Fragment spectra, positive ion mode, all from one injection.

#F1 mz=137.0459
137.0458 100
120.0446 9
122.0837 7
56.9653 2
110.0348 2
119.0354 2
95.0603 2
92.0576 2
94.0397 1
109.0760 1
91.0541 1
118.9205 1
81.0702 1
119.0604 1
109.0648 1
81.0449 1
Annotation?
Ion C5H5N4O+, likely [M+H]+ of C5H4N4O; structure open. tR 0.4 min.

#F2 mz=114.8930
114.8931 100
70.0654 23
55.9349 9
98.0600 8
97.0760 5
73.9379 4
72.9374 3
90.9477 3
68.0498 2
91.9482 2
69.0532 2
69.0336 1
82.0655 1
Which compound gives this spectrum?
Not annotated. tR 0.3 min.

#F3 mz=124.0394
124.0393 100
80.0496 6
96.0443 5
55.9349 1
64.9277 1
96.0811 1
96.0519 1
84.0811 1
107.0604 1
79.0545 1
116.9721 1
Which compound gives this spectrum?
Ion C6H6NO2+, likely [M+H]+ of C6H5NO2; structure open. Class: Pyridines and derivatives. A better scan would help confirm this. tR 0.4 min.
Peaks: 80.0496: C5H6N+ | 96.0443: C5H6NO+ | 124.0393: C6H6NO2+ precursor
Possible structures for C6H5NO2 [M+H]+ (probability): nicotinic acid, O=C(O)c1cccnc1 (0.37) | Isonicotinic acid, O=C(O)c1ccncc1 (0.11) | something else (0.52)

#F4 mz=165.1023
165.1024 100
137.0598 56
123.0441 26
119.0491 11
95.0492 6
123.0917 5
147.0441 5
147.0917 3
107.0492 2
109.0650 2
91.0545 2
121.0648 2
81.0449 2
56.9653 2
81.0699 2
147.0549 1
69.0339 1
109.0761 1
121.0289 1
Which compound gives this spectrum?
Composition C9H13N2O+; not identified further. A better scan would help confirm this. tR 0.4 min.

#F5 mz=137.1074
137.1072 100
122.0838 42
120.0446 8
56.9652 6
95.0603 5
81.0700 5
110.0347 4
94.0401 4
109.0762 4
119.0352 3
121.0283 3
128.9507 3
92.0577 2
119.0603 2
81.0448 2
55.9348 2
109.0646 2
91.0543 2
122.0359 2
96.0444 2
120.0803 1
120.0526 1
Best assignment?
Tentatively N,n-dimethyl-1,4-phenylenediamine, CN(C)c1ccc(N)cc1 (C8H12N2, [M+H]+). tR 0.4 min.
Peaks: 81.0448: C4H5N2+ | 81.0700: C6H9+ | 91.0543: C7H7+ | 95.0603: C5H7N2+ | 109.0762: C6H9N2+ | 122.0838: C7H10N2+• | 137.1072: C8H13N2+ precursor
Possible structures for C8H12N2 [M+H]+ (probability): N,n-dimethyl-1,4-phenylenediamine, CN(C)c1ccc(N)cc1 (0.56) | 2,3-Diethylpyrazine, CCc1nccnc1CC (0.12) | 2,6-Diethylpyrazine, CCc1cncc(CC)n1 (0.05) | something else (0.27)

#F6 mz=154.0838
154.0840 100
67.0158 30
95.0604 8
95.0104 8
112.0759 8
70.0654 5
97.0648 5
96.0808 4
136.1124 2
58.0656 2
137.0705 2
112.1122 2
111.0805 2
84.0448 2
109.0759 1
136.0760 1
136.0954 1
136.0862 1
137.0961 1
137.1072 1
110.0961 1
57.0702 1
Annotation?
Ion C6H13NNaO2+, likely [M+Na]+ of C6H13NO2; structure open. tR 0.3 min.
Peaks: 58.0656: C3H8N+ | 67.0158: C2H4NaO+ | 70.0654: C4H8N+ | 84.0448: C4H6NO+ | 95.0104: C3H4NaO2+ | 96.0808: C6H10N+ | 97.0648: C6H9O+ | 112.0759: C6H10NO+ | 154.0840: C6H13NNaO2+ precursor

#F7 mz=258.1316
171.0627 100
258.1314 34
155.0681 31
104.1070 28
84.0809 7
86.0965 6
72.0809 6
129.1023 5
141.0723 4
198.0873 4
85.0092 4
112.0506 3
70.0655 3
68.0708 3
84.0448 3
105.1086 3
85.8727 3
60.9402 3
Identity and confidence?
Small ions: 104.1070 C5H14NO+, 86.0965 C5H12N+, 84.0809 C5H10N+, 72.0809 C4H10N+. Possible markers: 104.1070 (choline). tR 0.4 min.

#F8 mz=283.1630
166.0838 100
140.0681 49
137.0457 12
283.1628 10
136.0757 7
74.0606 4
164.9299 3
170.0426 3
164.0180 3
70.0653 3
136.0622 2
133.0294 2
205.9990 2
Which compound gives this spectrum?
Formula candidates: C12H24N2NaO4+, score 0.08. tR 0.4 min.

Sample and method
Source given for the study: environmental samples
Instrument: Q Exactive
Run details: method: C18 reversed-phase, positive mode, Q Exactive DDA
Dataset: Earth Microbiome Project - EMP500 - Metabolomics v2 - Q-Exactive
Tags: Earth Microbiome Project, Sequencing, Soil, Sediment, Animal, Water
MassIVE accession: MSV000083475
